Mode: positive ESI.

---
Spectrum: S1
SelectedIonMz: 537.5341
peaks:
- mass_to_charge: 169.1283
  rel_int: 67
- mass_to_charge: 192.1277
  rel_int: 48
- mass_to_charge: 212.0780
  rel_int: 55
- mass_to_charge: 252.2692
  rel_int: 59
  annotation: "C17H34N+"
- mass_to_charge: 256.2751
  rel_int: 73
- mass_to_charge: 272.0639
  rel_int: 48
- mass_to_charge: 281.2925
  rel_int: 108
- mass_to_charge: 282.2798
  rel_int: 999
  annotation: "C18H36NO+"
- mass_to_charge: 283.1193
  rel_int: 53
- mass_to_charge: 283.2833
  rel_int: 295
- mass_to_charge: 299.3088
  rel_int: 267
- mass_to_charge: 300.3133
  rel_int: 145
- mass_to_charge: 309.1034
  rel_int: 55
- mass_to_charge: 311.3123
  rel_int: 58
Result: Tentatively N-[2-(hexadecanoylamino)ethyl]hexadecanamide, CCCCCCCCCCCCCCCC(=O)NCCNC(=O)CCCCCCCCCCCCCCC or a related isomer (C34H68N2O2, [M+H]+). This scan alone may not settle the call. Eluted at 535 s.
Structure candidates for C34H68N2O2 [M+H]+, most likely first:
N-[2-(hexadecanoylamino)ethyl]hexadecanamide, CCCCCCCCCCCCCCCC(=O)NCCNC(=O)CCCCCCCCCCCCCCC 69%
something else 31%

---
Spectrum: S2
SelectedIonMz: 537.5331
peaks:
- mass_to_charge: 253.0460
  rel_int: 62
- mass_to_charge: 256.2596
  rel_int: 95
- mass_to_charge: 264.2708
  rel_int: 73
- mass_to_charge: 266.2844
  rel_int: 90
  annotation: "C18H36N+"
- mass_to_charge: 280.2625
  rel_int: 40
  annotation: "C18H34NO+"
- mass_to_charge: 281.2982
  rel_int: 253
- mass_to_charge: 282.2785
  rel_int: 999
  annotation: "C18H36NO+"
- mass_to_charge: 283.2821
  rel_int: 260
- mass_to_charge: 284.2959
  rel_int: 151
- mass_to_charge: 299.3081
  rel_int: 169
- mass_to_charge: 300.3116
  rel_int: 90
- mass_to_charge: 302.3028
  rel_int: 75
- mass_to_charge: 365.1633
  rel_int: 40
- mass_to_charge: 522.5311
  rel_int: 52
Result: Ion formula probably C34H69N2O2+. The call may need more than this one scan. Eluted at 571 s.
Structure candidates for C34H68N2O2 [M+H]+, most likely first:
N-[2-(hexadecanoylamino)ethyl]hexadecanamide, CCCCCCCCCCCCCCCC(=O)NCCNC(=O)CCCCCCCCCCCCCCC 36%
something else 64%

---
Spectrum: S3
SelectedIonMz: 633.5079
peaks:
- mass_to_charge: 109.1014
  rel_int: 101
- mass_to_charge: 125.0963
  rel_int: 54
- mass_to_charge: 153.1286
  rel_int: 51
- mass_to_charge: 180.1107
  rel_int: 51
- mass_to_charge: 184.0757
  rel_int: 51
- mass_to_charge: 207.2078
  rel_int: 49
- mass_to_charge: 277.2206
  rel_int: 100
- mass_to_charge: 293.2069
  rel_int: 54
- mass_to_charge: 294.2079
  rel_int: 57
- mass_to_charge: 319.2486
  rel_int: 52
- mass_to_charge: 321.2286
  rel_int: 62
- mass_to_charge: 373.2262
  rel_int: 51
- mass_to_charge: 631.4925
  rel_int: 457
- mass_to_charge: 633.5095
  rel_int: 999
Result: Small ions: 125.0963 C8H13O+, 109.1014 C8H13+. Eluted at 545 s.

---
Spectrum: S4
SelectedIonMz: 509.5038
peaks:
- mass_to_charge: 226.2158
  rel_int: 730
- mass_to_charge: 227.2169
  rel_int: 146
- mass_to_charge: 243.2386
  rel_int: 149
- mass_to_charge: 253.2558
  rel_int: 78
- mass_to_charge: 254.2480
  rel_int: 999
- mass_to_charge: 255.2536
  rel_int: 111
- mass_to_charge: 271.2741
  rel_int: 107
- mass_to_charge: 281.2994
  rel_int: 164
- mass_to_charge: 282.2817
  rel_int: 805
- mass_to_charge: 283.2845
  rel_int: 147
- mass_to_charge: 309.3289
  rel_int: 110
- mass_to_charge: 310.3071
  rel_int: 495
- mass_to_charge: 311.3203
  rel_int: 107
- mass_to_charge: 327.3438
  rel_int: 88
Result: The ion is C32H65N2O2+. This scan alone may not settle the call. Eluted at 554 s.

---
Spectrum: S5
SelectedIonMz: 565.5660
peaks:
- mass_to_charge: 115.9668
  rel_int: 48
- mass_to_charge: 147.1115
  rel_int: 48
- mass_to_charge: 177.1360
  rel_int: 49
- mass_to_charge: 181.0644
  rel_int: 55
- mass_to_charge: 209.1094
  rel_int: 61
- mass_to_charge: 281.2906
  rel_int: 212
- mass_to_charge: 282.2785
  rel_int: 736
  annotation: "C18H36NO+"
- mass_to_charge: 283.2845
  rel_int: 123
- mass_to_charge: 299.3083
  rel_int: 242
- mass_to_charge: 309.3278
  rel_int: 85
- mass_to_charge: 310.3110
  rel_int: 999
  annotation: "C20H40NO+"
- mass_to_charge: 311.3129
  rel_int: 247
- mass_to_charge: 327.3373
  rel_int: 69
  annotation: "C20H43N2O+"
- mass_to_charge: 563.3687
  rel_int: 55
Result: Likely N-[2-(hexadecanoylamino)ethyl]octadecanamide, CCCCCCCCCCCCCCCCCC(=O)NCCNC(=O)CCCCCCCCCCCCCCC or a close isomer (C36H72N2O2, [M+H]+). This scan alone may not settle the call. Eluted at 577 s.
Structure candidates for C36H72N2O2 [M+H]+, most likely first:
N-[2-(hexadecanoylamino)ethyl]octadecanamide, CCCCCCCCCCCCCCCCCC(=O)NCCNC(=O)CCCCCCCCCCCCCCC 73%
something else 27%

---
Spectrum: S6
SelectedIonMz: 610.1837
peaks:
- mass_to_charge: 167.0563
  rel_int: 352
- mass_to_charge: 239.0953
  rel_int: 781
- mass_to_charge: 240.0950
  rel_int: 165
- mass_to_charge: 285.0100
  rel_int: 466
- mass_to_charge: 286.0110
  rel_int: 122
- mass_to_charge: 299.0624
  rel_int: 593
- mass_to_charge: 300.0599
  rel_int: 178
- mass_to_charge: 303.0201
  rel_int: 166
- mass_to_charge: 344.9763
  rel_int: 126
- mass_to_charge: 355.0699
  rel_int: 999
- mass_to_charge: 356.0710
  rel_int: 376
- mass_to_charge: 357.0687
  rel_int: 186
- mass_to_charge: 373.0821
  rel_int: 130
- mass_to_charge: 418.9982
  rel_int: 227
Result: Small ions: 167.0563 C6H7N4O2+. Eluted at 581 s.

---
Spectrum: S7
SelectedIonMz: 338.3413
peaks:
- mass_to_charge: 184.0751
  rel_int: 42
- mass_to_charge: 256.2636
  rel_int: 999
  annotation: "C16H34NO+ loss of C6H10"
- mass_to_charge: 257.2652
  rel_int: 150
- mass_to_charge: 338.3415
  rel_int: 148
  annotation: "precursor"
Result: Tentatively N-cyclohexylhexadecanamide, CCCCCCCCCCCCCCCC(=O)NC1CCCCC1 or a related isomer (C22H43NO, [M+H]+). Eluted at 484 s.
Structure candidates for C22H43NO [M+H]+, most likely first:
N-cyclohexylhexadecanamide, CCCCCCCCCCCCCCCC(=O)NC1CCCCC1 59%
something else 41%

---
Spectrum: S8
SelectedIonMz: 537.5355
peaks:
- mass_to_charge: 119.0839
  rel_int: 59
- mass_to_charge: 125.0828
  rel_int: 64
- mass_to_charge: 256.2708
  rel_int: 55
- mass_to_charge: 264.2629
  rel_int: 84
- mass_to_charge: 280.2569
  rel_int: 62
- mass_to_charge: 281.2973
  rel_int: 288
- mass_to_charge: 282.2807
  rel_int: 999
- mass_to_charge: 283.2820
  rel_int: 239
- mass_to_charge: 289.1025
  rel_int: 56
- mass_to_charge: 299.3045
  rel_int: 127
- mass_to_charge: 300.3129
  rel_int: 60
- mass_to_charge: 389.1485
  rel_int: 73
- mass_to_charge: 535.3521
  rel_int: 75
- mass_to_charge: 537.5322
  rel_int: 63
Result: The ion is C34H69N2O2+. This scan alone may not settle the call. Eluted at 537 s.

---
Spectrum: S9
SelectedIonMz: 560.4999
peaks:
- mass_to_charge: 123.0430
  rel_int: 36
  annotation: "C7H7O2+"
- mass_to_charge: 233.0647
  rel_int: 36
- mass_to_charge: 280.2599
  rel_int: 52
  annotation: "C16H35NNaO+"
- mass_to_charge: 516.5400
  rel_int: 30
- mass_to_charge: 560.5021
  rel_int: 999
  annotation: "precursor"
Result: Ion formula probably C34H67NNaO3+. Eluted at 559 s.

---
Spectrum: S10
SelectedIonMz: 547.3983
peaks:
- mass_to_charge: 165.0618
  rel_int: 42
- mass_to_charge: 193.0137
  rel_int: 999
  annotation: "C9H5O5+"
- mass_to_charge: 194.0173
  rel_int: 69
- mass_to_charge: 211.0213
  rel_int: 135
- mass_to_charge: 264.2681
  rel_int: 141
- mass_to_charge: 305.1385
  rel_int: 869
  annotation: "C17H21O5+"
- mass_to_charge: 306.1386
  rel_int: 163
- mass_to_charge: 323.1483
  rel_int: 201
  annotation: "C17H23O6+"
- mass_to_charge: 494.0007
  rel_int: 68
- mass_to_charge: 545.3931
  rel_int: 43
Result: Likely formula C33H54O6 ([M+H]+, ion C33H55O6+). Class: Benzene and substituted derivatives. Eluted at 562 s.
Structure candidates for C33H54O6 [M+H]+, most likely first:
Tris(2-ethylhexyl)trimellitate, CCCCC(CC)COC(=O)c1ccc(C(=O)OCC(CC)CCCC)c(C(=O)OCC(CC)CCCC)c1 27%
trioctyl benzene-1,2,4-tricarboxylate, CCCCCCCCOC(=O)c1ccc(C(=O)OCCCCCCCC)c(C(=O)OCCCCCCCC)c1 19%
tris(6-methylheptyl) benzene-1,2,4-tricarboxylate, CC(C)CCCCCOC(=O)c1ccc(C(=O)OCCCCCC(C)C)c(C(=O)OCCCCCC(C)C)c1 5%
trioctan-2-yl benzene-1,2,4-tricarboxylate, CCCCCCC(C)OC(=O)c1ccc(C(=O)OC(C)CCCCCC)c(C(=O)OC(C)CCCCCC)c1 4%
something else 45%

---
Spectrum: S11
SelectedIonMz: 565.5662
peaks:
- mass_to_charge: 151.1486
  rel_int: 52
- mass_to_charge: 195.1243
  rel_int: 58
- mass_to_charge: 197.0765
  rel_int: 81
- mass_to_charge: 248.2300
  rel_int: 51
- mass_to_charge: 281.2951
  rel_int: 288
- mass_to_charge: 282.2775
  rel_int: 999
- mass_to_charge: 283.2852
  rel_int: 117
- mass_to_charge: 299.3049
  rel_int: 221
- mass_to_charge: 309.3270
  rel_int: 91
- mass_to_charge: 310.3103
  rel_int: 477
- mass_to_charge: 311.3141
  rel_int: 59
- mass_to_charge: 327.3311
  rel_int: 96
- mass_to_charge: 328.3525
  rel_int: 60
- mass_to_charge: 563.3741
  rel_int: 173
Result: The ion is C36H73N2O2+. Eluted at 580 s.

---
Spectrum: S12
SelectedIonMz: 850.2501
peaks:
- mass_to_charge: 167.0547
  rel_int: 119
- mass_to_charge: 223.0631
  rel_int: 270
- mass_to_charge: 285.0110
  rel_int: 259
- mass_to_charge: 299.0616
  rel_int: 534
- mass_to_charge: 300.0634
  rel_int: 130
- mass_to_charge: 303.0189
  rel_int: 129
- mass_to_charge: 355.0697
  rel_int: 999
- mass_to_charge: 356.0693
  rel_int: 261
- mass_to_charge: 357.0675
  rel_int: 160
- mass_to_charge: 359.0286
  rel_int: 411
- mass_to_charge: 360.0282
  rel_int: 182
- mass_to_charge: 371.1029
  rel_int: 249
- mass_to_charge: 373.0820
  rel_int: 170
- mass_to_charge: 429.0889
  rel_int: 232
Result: Reads as siloxane background ion. Eluted at 555 s.

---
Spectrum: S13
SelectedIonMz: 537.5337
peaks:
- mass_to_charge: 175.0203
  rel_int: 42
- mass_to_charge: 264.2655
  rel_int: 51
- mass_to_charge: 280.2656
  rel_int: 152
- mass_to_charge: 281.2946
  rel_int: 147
  annotation: "C18H37N2+"
- mass_to_charge: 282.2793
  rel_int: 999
  annotation: "C18H36NO+"
- mass_to_charge: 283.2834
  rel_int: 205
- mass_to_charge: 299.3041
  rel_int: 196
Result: Likely formula C34H68N2O2 ([M+H]+, ion C34H69N2O2+). This scan alone may not settle the call. Eluted at 578 s.
Structure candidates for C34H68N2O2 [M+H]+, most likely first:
N-[2-(hexadecanoylamino)ethyl]hexadecanamide, CCCCCCCCCCCCCCCC(=O)NCCNC(=O)CCCCCCCCCCCCCCC 36%
something else 64%

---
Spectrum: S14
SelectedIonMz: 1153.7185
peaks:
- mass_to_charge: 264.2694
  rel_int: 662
  annotation: "C18H34N+"
- mass_to_charge: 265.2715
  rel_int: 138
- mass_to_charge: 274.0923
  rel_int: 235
  annotation: "C11H16NO7+"
- mass_to_charge: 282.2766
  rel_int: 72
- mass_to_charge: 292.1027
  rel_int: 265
  annotation: "C11H18NO8+"
- mass_to_charge: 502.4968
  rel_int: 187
  annotation: "C34H64NO+"
- mass_to_charge: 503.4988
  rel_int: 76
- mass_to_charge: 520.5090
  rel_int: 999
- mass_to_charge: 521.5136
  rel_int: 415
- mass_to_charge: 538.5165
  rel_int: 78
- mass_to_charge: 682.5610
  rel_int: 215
  annotation: "C40H76NO7+"
- mass_to_charge: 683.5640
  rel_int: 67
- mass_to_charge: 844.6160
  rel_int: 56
  annotation: "C46H86NO12+"
- mass_to_charge: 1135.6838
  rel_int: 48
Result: The ion is C57H105N2O21+. Class: Sphingolipids. Eluted at 515 s.

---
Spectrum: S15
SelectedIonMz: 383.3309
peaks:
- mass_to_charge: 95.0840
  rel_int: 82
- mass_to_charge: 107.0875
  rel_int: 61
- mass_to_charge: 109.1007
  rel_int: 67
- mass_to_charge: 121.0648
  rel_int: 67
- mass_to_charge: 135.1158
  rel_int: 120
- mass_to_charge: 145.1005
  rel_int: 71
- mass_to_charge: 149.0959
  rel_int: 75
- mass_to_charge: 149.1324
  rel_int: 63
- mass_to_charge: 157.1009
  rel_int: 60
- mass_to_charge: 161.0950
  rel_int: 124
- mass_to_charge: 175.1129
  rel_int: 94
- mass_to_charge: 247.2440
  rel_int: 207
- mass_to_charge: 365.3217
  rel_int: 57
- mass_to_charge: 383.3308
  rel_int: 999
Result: The ion is C27H43O+. This scan alone may not settle the call. Eluted at 542 s.

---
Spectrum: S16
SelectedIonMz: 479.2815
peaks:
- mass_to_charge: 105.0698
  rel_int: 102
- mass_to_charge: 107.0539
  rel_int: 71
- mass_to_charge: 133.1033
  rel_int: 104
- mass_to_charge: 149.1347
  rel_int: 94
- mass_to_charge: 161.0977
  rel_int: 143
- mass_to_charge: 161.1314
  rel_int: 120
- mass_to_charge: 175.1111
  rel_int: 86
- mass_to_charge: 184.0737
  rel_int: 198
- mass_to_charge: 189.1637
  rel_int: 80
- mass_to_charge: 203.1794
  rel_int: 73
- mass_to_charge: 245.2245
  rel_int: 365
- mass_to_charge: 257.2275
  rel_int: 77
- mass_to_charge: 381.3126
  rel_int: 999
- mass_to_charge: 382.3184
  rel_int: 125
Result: Ion formula probably C27H43O5S+. Eluted at 367 s.

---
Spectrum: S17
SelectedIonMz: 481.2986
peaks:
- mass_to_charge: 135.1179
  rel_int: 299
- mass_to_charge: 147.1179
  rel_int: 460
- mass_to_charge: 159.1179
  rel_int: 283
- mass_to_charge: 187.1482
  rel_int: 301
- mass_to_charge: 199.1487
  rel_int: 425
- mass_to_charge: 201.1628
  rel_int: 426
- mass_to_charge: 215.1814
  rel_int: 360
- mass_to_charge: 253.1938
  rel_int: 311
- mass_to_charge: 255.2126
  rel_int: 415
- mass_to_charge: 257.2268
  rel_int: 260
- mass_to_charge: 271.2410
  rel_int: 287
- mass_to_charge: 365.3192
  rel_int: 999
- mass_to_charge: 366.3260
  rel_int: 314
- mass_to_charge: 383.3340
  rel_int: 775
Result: Ion formula probably C27H45O5S+. This scan alone may not settle the call. Eluted at 308 s.

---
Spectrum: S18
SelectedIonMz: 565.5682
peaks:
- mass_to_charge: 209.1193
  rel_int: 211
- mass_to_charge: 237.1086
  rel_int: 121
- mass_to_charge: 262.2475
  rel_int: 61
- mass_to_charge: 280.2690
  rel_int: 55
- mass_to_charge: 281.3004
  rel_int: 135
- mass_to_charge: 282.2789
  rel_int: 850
  annotation: "C18H36NO+"
- mass_to_charge: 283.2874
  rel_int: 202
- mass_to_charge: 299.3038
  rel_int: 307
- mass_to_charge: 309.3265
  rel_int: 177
  annotation: "C20H41N2+"
- mass_to_charge: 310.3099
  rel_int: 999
  annotation: "C20H40NO+"
- mass_to_charge: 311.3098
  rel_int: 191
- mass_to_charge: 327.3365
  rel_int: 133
  annotation: "C20H43N2O+"
- mass_to_charge: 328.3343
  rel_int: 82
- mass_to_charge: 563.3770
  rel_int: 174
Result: Likely N-[2-(hexadecanoylamino)ethyl]octadecanamide, CCCCCCCCCCCCCCCCCC(=O)NCCNC(=O)CCCCCCCCCCCCCCC or a close isomer (C36H72N2O2, [M+H]+). Eluted at 572 s.
Structure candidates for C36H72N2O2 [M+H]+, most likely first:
N-[2-(hexadecanoylamino)ethyl]octadecanamide, CCCCCCCCCCCCCCCCCC(=O)NCCNC(=O)CCCCCCCCCCCCCCC 72%
something else 28%

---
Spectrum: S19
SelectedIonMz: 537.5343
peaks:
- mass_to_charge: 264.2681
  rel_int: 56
  annotation: "C18H34N+"
- mass_to_charge: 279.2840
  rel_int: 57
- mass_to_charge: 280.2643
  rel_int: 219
  annotation: "C18H34NO+"
- mass_to_charge: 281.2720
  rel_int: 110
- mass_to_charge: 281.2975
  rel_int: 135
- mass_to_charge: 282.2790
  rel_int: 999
  annotation: "C18H36NO+"
- mass_to_charge: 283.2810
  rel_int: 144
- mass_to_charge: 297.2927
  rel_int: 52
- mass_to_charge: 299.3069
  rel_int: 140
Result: Likely formula C34H68N2O2 ([M+H]+, ion C34H69N2O2+). Eluted at 577 s.
Structure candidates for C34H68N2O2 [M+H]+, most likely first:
N-[2-(hexadecanoylamino)ethyl]hexadecanamide, CCCCCCCCCCCCCCCC(=O)NCCNC(=O)CCCCCCCCCCCCCCC 50%
something else 50%

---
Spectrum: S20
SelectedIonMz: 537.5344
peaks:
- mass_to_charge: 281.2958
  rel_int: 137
  annotation: "C18H37N2+"
- mass_to_charge: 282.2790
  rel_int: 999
  annotation: "C18H36NO+"
- mass_to_charge: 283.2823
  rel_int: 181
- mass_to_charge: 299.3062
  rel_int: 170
  annotation: "C18H39N2O+"
Result: Tentatively N-[2-(hexadecanoylamino)ethyl]hexadecanamide, CCCCCCCCCCCCCCCC(=O)NCCNC(=O)CCCCCCCCCCCCCCC or a related isomer (C34H68N2O2, [M+H]+). Class: Fatty Acyls. Eluted at 587 s.
Structure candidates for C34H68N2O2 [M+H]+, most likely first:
N-[2-(hexadecanoylamino)ethyl]hexadecanamide, CCCCCCCCCCCCCCCC(=O)NCCNC(=O)CCCCCCCCCCCCCCC 52%
something else 48%

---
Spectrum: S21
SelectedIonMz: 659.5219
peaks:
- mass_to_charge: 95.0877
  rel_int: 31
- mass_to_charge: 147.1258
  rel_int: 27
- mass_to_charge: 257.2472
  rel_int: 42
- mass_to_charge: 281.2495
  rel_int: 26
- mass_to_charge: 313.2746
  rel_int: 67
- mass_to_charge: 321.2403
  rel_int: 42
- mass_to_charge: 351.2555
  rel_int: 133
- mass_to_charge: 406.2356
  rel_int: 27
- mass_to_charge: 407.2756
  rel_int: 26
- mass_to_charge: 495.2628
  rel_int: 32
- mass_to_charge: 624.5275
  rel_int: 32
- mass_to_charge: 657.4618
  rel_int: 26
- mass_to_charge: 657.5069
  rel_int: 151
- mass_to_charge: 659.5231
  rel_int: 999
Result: Ion formula probably C39H72NaO6+. Eluted at 550 s.

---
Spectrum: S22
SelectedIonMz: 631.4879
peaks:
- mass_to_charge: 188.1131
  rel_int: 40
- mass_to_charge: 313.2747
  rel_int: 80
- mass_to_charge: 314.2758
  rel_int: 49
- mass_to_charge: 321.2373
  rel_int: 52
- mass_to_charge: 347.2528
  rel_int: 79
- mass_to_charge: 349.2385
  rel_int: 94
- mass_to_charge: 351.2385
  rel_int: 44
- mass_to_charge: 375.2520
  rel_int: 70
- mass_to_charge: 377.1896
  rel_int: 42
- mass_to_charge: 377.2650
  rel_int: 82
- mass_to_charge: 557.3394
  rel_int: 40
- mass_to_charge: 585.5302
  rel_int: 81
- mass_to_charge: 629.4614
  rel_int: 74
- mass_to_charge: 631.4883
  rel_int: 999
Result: Ion formula probably C37H68NaO6+. This scan alone may not settle the call. Eluted at 551 s.

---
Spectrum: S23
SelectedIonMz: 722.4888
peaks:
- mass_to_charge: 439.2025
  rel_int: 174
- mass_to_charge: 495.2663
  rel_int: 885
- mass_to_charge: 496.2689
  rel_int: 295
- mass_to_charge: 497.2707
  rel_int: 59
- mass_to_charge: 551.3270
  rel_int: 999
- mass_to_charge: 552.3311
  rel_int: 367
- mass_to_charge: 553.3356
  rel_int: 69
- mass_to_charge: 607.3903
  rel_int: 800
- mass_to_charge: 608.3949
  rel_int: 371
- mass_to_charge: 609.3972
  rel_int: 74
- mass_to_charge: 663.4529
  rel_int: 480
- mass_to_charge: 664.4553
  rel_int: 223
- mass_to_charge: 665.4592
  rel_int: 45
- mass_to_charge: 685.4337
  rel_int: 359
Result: No confident match or formula. Eluted at 585 s.

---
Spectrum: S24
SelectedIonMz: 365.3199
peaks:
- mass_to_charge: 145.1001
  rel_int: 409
  annotation: "C11H13+"
- mass_to_charge: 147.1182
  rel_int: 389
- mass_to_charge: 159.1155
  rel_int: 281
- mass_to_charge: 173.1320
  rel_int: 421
  annotation: "C13H17+"
- mass_to_charge: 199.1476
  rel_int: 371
  annotation: "C15H19+"
- mass_to_charge: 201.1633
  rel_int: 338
  annotation: "C15H21+"
- mass_to_charge: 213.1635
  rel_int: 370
  annotation: "C16H21+"
- mass_to_charge: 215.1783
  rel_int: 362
  annotation: "C16H23+"
- mass_to_charge: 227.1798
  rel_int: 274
  annotation: "C17H23+"
- mass_to_charge: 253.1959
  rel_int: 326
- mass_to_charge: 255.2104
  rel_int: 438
  annotation: "C19H27+"
- mass_to_charge: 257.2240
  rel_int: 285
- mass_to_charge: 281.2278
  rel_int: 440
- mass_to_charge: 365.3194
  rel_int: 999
  annotation: "precursor"
Result: Ion formula probably C27H41+. Possibly formed in the source. Eluted at 313 s.

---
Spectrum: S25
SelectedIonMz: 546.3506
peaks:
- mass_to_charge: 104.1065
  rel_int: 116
  annotation: "C5H14NO+"
- mass_to_charge: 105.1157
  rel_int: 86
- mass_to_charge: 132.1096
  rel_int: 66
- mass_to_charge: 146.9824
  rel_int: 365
  annotation: "C2H5NaO4P+"
- mass_to_charge: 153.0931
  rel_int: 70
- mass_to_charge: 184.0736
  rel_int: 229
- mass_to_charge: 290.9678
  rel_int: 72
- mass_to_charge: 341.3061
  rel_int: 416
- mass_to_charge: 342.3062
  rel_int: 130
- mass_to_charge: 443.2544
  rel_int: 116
  annotation: "C21H41NaO6P+"
- mass_to_charge: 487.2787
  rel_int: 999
  annotation: "C23H45NaO7P+ loss of C3H9N"
- mass_to_charge: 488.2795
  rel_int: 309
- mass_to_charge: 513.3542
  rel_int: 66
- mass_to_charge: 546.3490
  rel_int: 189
  annotation: "precursor"
Result: Tentatively the lipid LPC 18:0 (C26H54NO7P, [M+Na]+). Eluted at 383 s.

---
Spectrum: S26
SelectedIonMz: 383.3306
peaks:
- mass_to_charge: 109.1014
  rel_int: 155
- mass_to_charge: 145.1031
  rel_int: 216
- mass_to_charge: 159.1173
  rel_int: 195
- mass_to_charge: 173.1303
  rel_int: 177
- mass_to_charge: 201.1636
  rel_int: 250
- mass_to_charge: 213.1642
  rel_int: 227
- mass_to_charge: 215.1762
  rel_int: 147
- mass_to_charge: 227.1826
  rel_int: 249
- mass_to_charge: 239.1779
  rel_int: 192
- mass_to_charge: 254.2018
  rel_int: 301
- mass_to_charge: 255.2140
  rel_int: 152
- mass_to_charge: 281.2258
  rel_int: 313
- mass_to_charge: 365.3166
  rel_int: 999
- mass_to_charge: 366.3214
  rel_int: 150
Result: The ion is C27H43O+. This scan alone may not settle the call. Eluted at 308 s.

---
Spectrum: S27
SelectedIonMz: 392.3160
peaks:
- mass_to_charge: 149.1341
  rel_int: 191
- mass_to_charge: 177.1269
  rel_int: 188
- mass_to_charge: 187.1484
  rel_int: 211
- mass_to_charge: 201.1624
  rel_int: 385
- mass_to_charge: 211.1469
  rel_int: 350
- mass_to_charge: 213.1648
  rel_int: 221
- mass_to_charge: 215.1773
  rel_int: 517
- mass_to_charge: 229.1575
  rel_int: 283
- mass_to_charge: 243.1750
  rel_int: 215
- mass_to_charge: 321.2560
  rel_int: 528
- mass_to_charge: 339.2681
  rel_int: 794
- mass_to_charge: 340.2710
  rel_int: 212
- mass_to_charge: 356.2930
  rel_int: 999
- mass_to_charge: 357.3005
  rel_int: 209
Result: The ion is C24H42NO3+. Eluted at 306 s.

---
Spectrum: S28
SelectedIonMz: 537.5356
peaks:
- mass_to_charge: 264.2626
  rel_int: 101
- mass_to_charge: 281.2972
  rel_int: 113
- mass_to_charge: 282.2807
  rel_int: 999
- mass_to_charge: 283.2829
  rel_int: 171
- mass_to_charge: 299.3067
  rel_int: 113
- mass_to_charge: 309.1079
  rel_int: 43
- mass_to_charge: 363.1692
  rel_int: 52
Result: Ion formula probably C34H69N2O2+. This scan alone may not settle the call. Eluted at 567 s.

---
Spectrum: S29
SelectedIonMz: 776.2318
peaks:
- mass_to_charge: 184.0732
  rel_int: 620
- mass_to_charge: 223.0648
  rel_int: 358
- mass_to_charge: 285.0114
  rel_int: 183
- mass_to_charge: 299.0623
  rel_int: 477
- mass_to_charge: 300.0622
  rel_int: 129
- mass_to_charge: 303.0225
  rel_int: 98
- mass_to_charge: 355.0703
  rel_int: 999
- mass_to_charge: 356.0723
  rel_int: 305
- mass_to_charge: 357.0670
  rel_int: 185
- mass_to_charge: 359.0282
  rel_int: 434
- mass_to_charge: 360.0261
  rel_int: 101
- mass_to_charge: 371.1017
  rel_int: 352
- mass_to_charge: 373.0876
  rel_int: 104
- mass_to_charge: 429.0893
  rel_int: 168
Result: Reads as siloxane background ion. Eluted at 532 s.

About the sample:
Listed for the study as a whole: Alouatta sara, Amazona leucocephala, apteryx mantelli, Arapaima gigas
Acquired on: maXis
Order: suliformes
Extract: methanol (100%)
Material: gall bladder
Method: positive ESI, C18, maXis qTOF
Project: BileAcid - AnimalExtracts 88 positive
